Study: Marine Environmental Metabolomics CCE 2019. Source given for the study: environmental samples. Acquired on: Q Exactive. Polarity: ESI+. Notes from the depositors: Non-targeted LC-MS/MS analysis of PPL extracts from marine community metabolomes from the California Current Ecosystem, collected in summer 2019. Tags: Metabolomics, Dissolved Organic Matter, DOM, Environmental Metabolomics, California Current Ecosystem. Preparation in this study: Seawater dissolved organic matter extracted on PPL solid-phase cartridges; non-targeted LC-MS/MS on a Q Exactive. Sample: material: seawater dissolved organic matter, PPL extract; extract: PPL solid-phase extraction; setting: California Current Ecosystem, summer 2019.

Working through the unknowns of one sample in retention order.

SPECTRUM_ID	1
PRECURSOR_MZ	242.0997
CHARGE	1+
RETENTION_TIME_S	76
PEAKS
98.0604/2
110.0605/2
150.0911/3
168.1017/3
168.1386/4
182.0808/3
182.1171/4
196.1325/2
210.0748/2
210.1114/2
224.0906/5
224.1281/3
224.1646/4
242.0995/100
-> Ion formula probably C9H17NNaO5+. (p = 0.79).
Annotated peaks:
  m/z 242.0995 C9H17NNaO5+ (precursor)
  m/z 224.0906 C9H15NNaO4+ (H2O lost)
  m/z 210.0748 C8H13NNaO4+ (CH4O lost)
  m/z 182.0808 C9H12NO3+ (H5NaO2 lost)
  m/z 168.1017 C9H14NO2+ (H3NaO3 lost)
  m/z 150.0911 C9H12NO+ (H5NaO4 lost)
  m/z 110.0605 C6H8NO+
  m/z 98.0604 C5H8NO+

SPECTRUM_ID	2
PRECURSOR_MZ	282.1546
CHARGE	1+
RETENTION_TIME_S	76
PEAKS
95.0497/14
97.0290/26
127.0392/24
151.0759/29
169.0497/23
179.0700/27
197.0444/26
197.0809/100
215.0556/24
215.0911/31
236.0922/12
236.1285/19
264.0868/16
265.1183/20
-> Ion formula probably C11H24NO7+. (p = 0.76).
Annotated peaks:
  m/z 197.0809 C10H13O4+ (CH11NO3 lost)
  m/z 179.0700 C10H11O3+
  m/z 169.0497 C8H9O4+
  m/z 151.0759 C9H11O2+
  m/z 127.0392 C6H7O3+
  m/z 97.0290 C5H5O2+
  m/z 95.0497 C6H7O+

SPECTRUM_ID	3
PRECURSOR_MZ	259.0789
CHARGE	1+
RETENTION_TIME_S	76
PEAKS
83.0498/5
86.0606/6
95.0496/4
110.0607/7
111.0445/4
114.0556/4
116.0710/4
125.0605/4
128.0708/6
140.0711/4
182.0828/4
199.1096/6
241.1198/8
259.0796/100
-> Composition C9H16NaO7+; not identified further. This ion alone may not settle the call.

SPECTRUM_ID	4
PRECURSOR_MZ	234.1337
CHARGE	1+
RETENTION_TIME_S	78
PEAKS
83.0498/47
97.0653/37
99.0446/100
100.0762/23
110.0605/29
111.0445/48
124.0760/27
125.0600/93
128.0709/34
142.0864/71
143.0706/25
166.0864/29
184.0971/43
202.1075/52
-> Tentatively N-(4-hydroxy-2,5-dimethoxy-6-methyloxan-3-yl)acetamide, COC1OC(C)C(OC)C(O)C1NC(C)=O or a related isomer (C10H19NO5, [M+H]+). Class: Organooxygen compounds. (p = 0.51).
Annotated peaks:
  m/z 202.1075 C9H16NO4+ (CH4O lost)
  m/z 184.0971 C9H14NO3+ (CH6O2 lost)
  m/z 166.0864 C9H12NO2+ (CH8O3 lost)
  m/z 143.0706 C7H11O3+ (C3H9NO2 lost)
  m/z 142.0864 C7H12NO2+ (C3H8O3 lost)
  m/z 128.0709 C6H10NO2+
  m/z 125.0600 C7H9O2+
  m/z 124.0760 C7H10NO+
  m/z 111.0445 C6H7O2+
  m/z 110.0605 C6H8NO+
  m/z 100.0762 C5H10NO+
  m/z 99.0446 C5H7O2+
  m/z 97.0653 C6H9O+
  m/z 83.0498 C5H7O+

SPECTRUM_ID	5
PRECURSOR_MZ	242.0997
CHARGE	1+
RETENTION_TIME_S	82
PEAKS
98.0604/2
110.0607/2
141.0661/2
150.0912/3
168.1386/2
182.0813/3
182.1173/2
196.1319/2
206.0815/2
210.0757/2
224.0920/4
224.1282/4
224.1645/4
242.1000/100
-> Ion formula probably C9H17NNaO5+. This scan alone may not settle the call.

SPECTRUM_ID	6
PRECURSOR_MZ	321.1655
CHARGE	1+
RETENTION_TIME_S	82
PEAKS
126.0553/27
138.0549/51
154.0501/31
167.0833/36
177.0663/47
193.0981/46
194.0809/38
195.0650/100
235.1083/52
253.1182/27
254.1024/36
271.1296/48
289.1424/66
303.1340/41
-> Likely formula C13H24N2O7 ([M+H]+, ion C13H25N2O7+). (p = 0.88).
Annotated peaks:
  m/z 271.1296 C12H19N2O5+ (CH6O2 lost)
  m/z 254.1024 C12H16NO5+ (CH9NO2 lost)
  m/z 253.1182 C12H17N2O4+ (CH8O3 lost)
  m/z 235.1083 C12H15N2O3+ (CH10O4 lost)
  m/z 195.0650 C10H11O4+
  m/z 194.0809 C10H12NO3+
  m/z 193.0981 C10H13N2O2+
  m/z 154.0501 C7H8NO3+
  m/z 138.0549 C7H8NO2+
  m/z 126.0553 C6H8NO2+

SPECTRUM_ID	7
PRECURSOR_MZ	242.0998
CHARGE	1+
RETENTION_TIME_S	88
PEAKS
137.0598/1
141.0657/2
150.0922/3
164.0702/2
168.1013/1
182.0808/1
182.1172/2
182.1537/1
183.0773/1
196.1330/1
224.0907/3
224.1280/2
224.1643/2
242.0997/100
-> Ion formula probably C9H17NNaO5+. This scan alone may not settle the call. (p = 0.77).
Annotated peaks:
  m/z 242.0997 C9H17NNaO5+ (precursor)
  m/z 224.0907 C9H15NNaO4+ (H2O lost)
  m/z 182.0808 C9H12NO3+ (H5NaO2 lost)
  m/z 164.0702 C9H10NO2+ (H7NaO3 lost)
  m/z 150.0922 C9H12NO+ (H5NaO4 lost)
  m/z 137.0598 C8H9O2+

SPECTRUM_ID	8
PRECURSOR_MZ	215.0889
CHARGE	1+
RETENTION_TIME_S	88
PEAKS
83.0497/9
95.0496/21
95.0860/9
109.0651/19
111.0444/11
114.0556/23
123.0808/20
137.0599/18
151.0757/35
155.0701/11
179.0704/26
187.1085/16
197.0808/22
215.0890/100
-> Ion formula probably C8H16NaO5+. This scan alone may not settle the call. (p = 0.75).
Annotated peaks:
  m/z 215.0890 C8H16NaO5+ (precursor)
  m/z 155.0701 C8H11O3+ (H5NaO2 lost)
  m/z 137.0599 C8H9O2+ (H7NaO3 lost)
  m/z 123.0808 C8H11O+ (H5NaO4 lost)
  m/z 111.0444 C6H7O2+
  m/z 109.0651 C7H9O+
  m/z 95.0860 C7H11+
  m/z 95.0496 C6H7O+
  m/z 83.0497 C5H7O+

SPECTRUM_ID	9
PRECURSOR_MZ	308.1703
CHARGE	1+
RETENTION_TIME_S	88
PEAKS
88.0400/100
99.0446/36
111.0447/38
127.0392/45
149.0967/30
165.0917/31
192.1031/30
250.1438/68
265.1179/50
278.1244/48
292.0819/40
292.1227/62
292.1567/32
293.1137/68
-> Ion formula probably C13H26NO7+. (p = 0.85).
Annotated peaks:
  m/z 278.1244 C11H20NO7+ (C2H6 lost)
  m/z 192.1031 C11H14NO2+
  m/z 165.0917 C10H13O2+
  m/z 149.0967 C10H13O+
  m/z 127.0392 C6H7O3+
  m/z 111.0447 C6H7O2+
  m/z 99.0446 C5H7O2+
  m/z 88.0400 C3H6NO2+

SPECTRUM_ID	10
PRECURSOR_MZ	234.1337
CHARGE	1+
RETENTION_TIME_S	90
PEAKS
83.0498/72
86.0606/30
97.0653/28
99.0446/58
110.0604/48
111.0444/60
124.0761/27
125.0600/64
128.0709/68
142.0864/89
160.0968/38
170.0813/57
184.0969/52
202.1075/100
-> Tentatively N-(4-hydroxy-2,5-dimethoxy-6-methyloxan-3-yl)acetamide, COC1OC(C)C(OC)C(O)C1NC(C)=O or a related isomer (C10H19NO5, [M+H]+). Class: Organooxygen compounds. (p = 0.51).
Annotated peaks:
  m/z 202.1075 C9H16NO4+ (CH4O lost)
  m/z 184.0969 C9H14NO3+ (CH6O2 lost)
  m/z 170.0813 C8H12NO3+ (C2H8O2 lost)
  m/z 160.0968 C7H14NO3+ (C3H6O2 lost)
  m/z 142.0864 C7H12NO2+ (C3H8O3 lost)
  m/z 128.0709 C6H10NO2+
  m/z 125.0600 C7H9O2+
  m/z 124.0761 C7H10NO+
  m/z 111.0444 C6H7O2+
  m/z 110.0604 C6H8NO+
  m/z 99.0446 C5H7O2+
  m/z 97.0653 C6H9O+
  m/z 86.0606 C4H8NO+
  m/z 83.0498 C5H7O+

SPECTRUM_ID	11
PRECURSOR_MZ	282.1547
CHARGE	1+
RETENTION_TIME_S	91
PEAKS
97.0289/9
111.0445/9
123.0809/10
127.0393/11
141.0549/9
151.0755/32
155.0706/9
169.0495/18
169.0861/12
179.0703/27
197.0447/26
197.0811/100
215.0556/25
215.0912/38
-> Ion formula probably C11H24NO7+. (p = 0.76).
Annotated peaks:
  m/z 215.0912 C10H15O5+ (CH9NO2 lost)
  m/z 197.0811 C10H13O4+ (CH11NO3 lost)
  m/z 179.0703 C10H11O3+
  m/z 169.0861 C9H13O3+
  m/z 169.0495 C8H9O4+
  m/z 155.0706 C8H11O3+
  m/z 151.0755 C9H11O2+
  m/z 141.0549 C7H9O3+
  m/z 127.0393 C6H7O3+
  m/z 123.0809 C8H11O+
  m/z 111.0445 C6H7O2+
  m/z 97.0289 C5H5O2+

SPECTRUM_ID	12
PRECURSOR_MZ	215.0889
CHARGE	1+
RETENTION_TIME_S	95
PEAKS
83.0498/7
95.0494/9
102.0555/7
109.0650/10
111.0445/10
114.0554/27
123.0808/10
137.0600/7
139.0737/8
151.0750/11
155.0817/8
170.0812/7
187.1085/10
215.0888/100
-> Ion formula probably C8H16NaO5+. This scan alone may not settle the call.

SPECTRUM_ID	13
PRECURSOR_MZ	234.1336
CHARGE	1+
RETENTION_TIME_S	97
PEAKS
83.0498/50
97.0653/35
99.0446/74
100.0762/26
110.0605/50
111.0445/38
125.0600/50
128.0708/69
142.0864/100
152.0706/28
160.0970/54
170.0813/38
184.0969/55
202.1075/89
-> Tentatively N-(4-hydroxy-2,5-dimethoxy-6-methyloxan-3-yl)acetamide, COC1OC(C)C(OC)C(O)C1NC(C)=O or a related isomer (C10H19NO5, [M+H]+). Class: Organooxygen compounds. (p = 0.51).
Annotated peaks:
  m/z 202.1075 C9H16NO4+ (CH4O lost)
  m/z 184.0969 C9H14NO3+ (CH6O2 lost)
  m/z 170.0813 C8H12NO3+ (C2H8O2 lost)
  m/z 160.0970 C7H14NO3+ (C3H6O2 lost)
  m/z 152.0706 C8H10NO2+ (C2H10O3 lost)
  m/z 142.0864 C7H12NO2+ (C3H8O3 lost)
  m/z 128.0708 C6H10NO2+
  m/z 125.0600 C7H9O2+
  m/z 111.0445 C6H7O2+
  m/z 110.0605 C6H8NO+
  m/z 100.0762 C5H10NO+
  m/z 99.0446 C5H7O2+
  m/z 97.0653 C6H9O+
  m/z 83.0498 C5H7O+

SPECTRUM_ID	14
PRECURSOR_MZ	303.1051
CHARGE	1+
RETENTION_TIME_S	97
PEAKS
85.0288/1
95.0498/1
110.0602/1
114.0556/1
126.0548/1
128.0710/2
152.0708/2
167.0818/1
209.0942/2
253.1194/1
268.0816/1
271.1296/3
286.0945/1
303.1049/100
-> Low-mass fragments fit 128.0710 C6H10NO2+, 114.0556 C5H8NO2+, 110.0602 C6H8NO+, 95.0498 C6H7O+, 85.0288 C4H5O2+. No confident formula. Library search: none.

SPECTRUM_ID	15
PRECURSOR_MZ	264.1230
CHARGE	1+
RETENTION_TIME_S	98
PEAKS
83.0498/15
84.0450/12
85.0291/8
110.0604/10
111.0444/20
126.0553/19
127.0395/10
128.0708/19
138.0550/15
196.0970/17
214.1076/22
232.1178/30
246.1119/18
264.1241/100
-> Composition C14H18NO4+; not identified further. (p = 0.99).
Annotated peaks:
  m/z 264.1241 C14H18NO4+ (precursor)
  m/z 214.1076 C10H16NO4+ (C4H2 lost)
  m/z 196.0970 C10H14NO3+ (C4H4O lost)
  m/z 138.0550 C7H8NO2+
  m/z 128.0708 C6H10NO2+
  m/z 127.0395 C6H7O3+
  m/z 126.0553 C6H8NO2+
  m/z 111.0444 C6H7O2+
  m/z 110.0604 C6H8NO+
  m/z 85.0291 C4H5O2+
  m/z 84.0450 C4H6NO+
  m/z 83.0498 C5H7O+

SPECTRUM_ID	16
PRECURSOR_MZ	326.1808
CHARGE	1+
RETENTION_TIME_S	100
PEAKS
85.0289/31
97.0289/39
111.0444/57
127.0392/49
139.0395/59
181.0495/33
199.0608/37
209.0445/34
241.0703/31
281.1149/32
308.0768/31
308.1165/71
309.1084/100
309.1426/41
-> Low-mass fragments fit 139.0395 C7H7O3+, 111.0444 C6H7O2+, 97.0289 C5H5O2+, 85.0289 C4H5O2+. No confident formula. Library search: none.

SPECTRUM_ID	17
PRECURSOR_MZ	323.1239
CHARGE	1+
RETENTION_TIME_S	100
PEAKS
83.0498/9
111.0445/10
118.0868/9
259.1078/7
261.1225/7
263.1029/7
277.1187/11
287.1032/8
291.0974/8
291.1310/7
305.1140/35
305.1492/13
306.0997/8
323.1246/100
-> Ion formula probably C15H19N2O6+. (p = 0.79).
Annotated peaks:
  m/z 323.1246 C15H19N2O6+ (precursor)
  m/z 305.1140 C15H17N2O5+ (H2O lost)
  m/z 291.0974 C14H15N2O5+ (CH4O lost)
  m/z 287.1032 C15H15N2O4+ (2 H2O lost)
  m/z 277.1187 C14H17N2O4+ (CH2O2 lost)
  m/z 263.1029 C13H15N2O4+ (C2H4O2 lost)
  m/z 259.1078 C14H15N2O3+ (CH2O2 + H2O lost)
  m/z 118.0868 C5H12NO2+
  m/z 111.0445 C6H7O2+
  m/z 83.0498 C5H7O+

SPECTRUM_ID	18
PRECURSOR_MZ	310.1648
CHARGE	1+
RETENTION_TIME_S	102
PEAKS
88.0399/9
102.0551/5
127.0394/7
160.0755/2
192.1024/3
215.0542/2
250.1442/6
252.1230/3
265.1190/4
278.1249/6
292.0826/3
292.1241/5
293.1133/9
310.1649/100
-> Ion formula probably C16H24NO5+. (p = 0.75).
Annotated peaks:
  m/z 310.1649 C16H24NO5+ (precursor)
  m/z 252.1230 C13H18NO4+ (C3H6O lost)
  m/z 250.1442 C14H20NO3+ (C2H4O2 lost)
  m/z 192.1024 C11H14NO2+
  m/z 160.0755 C10H10NO+
  m/z 127.0394 C6H7O3+
  m/z 102.0551 C4H8NO2+
  m/z 88.0399 C3H6NO2+

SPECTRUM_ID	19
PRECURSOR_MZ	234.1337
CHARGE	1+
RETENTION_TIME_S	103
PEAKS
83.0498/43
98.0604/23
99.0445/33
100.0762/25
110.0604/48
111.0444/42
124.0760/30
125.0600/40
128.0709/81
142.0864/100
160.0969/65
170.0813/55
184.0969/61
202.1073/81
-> Tentatively N-(4-hydroxy-2,5-dimethoxy-6-methyloxan-3-yl)acetamide, COC1OC(C)C(OC)C(O)C1NC(C)=O or a related isomer (C10H19NO5, [M+H]+). Class: Organooxygen compounds. (p = 0.51).
Annotated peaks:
  m/z 202.1073 C9H16NO4+ (CH4O lost)
  m/z 184.0969 C9H14NO3+ (CH6O2 lost)
  m/z 170.0813 C8H12NO3+ (C2H8O2 lost)
  m/z 160.0969 C7H14NO3+ (C3H6O2 lost)
  m/z 142.0864 C7H12NO2+ (C3H8O3 lost)
  m/z 128.0709 C6H10NO2+
  m/z 125.0600 C7H9O2+
  m/z 124.0760 C7H10NO+
  m/z 111.0444 C6H7O2+
  m/z 110.0604 C6H8NO+
  m/z 100.0762 C5H10NO+
  m/z 99.0445 C5H7O2+
  m/z 98.0604 C5H8NO+
  m/z 83.0498 C5H7O+

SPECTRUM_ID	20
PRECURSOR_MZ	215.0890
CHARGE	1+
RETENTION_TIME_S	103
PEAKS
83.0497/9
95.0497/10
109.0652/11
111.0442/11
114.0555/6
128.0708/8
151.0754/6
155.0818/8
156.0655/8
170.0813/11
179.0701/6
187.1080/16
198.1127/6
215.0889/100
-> Ion formula probably C8H16NaO5+. This scan alone may not settle the call.

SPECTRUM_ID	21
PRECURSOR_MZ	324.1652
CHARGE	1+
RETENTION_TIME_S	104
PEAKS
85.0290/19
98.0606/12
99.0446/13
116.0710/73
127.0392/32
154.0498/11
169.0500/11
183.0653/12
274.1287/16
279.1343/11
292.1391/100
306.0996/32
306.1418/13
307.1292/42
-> Losses from the precursor: CH4O to 292.1391. Low-mass fragments fit 116.0710 C5H10NO2+, 99.0446 C5H7O2+, 98.0606 C5H8NO+, 85.0290 C4H5O2+. No confident formula. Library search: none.

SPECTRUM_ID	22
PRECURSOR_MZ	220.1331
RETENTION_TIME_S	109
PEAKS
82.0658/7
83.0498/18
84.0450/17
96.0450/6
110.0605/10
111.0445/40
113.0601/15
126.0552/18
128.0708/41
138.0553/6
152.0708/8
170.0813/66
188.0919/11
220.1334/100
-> Likely formula C13H17NO2 ([M+H]+, ion C13H18NO2+). (p = 0.79).
Annotated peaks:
  m/z 220.1334 C13H18NO2+ (precursor)
  m/z 152.0708 C8H10NO2+ (C5H8 lost)
  m/z 138.0553 C7H8NO2+ (C6H10 lost)
  m/z 128.0708 C6H10NO2+ (C7H8 lost)
  m/z 126.0552 C6H8NO2+ (C7H10 lost)
  m/z 113.0601 C6H9O2+
  m/z 111.0445 C6H7O2+
  m/z 110.0605 C6H8NO+
  m/z 96.0450 C5H6NO+
  m/z 84.0450 C4H6NO+
  m/z 83.0498 C5H7O+
  m/z 82.0658 C5H8N+

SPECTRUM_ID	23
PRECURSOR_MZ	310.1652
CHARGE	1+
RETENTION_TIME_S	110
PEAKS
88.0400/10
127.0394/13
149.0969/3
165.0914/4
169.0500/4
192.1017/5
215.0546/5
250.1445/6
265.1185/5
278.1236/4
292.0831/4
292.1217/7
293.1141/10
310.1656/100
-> Ion formula probably C16H24NO5+. (p = 0.88).
Annotated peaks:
  m/z 310.1656 C16H24NO5+ (precursor)
  m/z 250.1445 C14H20NO3+ (C2H4O2 lost)
  m/z 192.1017 C11H14NO2+
  m/z 169.0500 C8H9O4+
  m/z 165.0914 C10H13O2+
  m/z 149.0969 C10H13O+
  m/z 127.0394 C6H7O3+
  m/z 88.0400 C3H6NO2+

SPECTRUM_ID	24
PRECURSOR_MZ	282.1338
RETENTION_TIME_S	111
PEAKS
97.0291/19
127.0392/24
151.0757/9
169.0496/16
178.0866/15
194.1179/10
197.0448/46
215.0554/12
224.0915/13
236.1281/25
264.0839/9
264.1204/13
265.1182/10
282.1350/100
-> Likely CC(=O)CC(C)NC(Cc1ccc(O)c(O)c1)C(=O)O or a close isomer (C14H19NO5, [M+H]+). (p = 0.70).
Annotated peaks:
  m/z 282.1350 C14H20NO5+ (precursor)
  m/z 236.1281 C13H18NO3+ (CH2O2 lost)
  m/z 197.0448 C9H9O5+ (C5H11N lost)
  m/z 194.1179 C11H16NO2+ (C3H4O3 lost)
  m/z 178.0866 C10H12NO2+
  m/z 169.0496 C8H9O4+
  m/z 151.0757 C9H11O2+
  m/z 127.0392 C6H7O3+
  m/z 97.0291 C5H5O2+

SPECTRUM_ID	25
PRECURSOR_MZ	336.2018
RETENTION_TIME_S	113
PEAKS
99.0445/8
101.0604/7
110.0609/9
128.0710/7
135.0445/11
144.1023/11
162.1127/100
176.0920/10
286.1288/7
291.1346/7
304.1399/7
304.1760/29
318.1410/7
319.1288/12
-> Ion formula probably C15H30NO7+. (p = 0.78).
Annotated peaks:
  m/z 304.1760 C14H26NO6+ (CH4O lost)
  m/z 176.0920 C7H14NO4+
  m/z 162.1127 C7H16NO3+
  m/z 144.1023 C7H14NO2+
  m/z 135.0445 C8H7O2+
  m/z 128.0710 C6H10NO2+
  m/z 110.0609 C6H8NO+
  m/z 101.0604 C5H9O2+
  m/z 99.0445 C5H7O2+

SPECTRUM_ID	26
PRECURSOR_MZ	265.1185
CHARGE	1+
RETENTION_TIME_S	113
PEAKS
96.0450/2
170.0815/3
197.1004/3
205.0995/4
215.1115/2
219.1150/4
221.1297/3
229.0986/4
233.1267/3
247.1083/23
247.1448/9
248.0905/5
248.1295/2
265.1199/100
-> Ion formula probably C13H17N2O4+. Possibly formed in the source. (p = 0.75).
Annotated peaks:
  m/z 265.1199 C13H17N2O4+ (precursor)
  m/z 247.1083 C13H15N2O3+ (H2O lost)
  m/z 229.0986 C13H13N2O2+ (2 H2O lost)
  m/z 221.1297 C12H17N2O2+ (CO2 lost)
  m/z 170.0815 C8H12NO3+ (C5H5NO lost)
  m/z 96.0450 C5H6NO+

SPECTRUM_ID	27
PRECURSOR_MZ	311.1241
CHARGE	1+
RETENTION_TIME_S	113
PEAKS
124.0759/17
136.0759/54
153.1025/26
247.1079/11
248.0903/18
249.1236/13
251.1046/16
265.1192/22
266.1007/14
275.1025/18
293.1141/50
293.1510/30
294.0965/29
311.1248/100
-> Tentatively NC(=O)CCC(NC(Cc1ccc(O)cc1)C(=O)O)C(=O)O or a related isomer (C14H18N2O6, [M+H]+). Class: Carboxylic acids and derivatives. (p = 0.54).
Possible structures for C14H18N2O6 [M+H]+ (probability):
  NC(=O)CCC(NC(Cc1ccc(O)cc1)C(=O)O)C(=O)O (17%)
  not listed (83%)
Annotated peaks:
  m/z 311.1248 C14H19N2O6+ (precursor)
  m/z 293.1141 C14H17N2O5+ (H2O lost)
  m/z 275.1025 C14H15N2O4+ (2 H2O lost)
  m/z 265.1192 C13H17N2O4+ (CH2O2 lost)
  m/z 249.1236 C13H17N2O3+ (CH2O3 lost)
  m/z 247.1079 C13H15N2O3+ (CH2O2 + H2O lost)
  m/z 153.1025 C8H13N2O+
  m/z 136.0759 C8H10NO+
  m/z 124.0759 C7H10NO+

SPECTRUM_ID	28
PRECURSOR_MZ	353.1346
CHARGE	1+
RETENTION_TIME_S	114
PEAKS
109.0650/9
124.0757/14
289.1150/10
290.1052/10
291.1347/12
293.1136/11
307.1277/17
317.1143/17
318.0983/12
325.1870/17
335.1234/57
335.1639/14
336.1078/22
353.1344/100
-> Ion formula probably C16H21N2O7+. (p = 0.57).
Annotated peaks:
  m/z 353.1344 C16H21N2O7+ (precursor)
  m/z 336.1078 C16H18NO7+ (NH3 lost)
  m/z 318.0983 C16H16NO6+ (H2O + NH3 lost)
  m/z 317.1143 C16H17N2O5+ (2 H2O lost)
  m/z 293.1136 C14H17N2O5+ (C2H4O2 lost)
  m/z 291.1347 C15H19N2O4+ (CH2O3 lost)
  m/z 124.0757 C7H10NO+
  m/z 109.0650 C7H9O+

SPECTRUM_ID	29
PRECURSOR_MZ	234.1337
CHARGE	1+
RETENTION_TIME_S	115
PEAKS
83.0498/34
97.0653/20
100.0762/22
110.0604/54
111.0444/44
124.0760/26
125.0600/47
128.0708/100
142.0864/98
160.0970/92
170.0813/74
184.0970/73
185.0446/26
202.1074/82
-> Tentatively N-(4-hydroxy-2,5-dimethoxy-6-methyloxan-3-yl)acetamide, COC1OC(C)C(OC)C(O)C1NC(C)=O or a related isomer (C10H19NO5, [M+H]+). Class: Organooxygen compounds. (p = 0.50).
Annotated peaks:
  m/z 202.1074 C9H16NO4+ (CH4O lost)
  m/z 184.0970 C9H14NO3+ (CH6O2 lost)
  m/z 170.0813 C8H12NO3+ (C2H8O2 lost)
  m/z 160.0970 C7H14NO3+ (C3H6O2 lost)
  m/z 142.0864 C7H12NO2+ (C3H8O3 lost)
  m/z 128.0708 C6H10NO2+
  m/z 125.0600 C7H9O2+
  m/z 124.0760 C7H10NO+
  m/z 111.0444 C6H7O2+
  m/z 110.0604 C6H8NO+
  m/z 100.0762 C5H10NO+
  m/z 97.0653 C6H9O+
  m/z 83.0498 C5H7O+
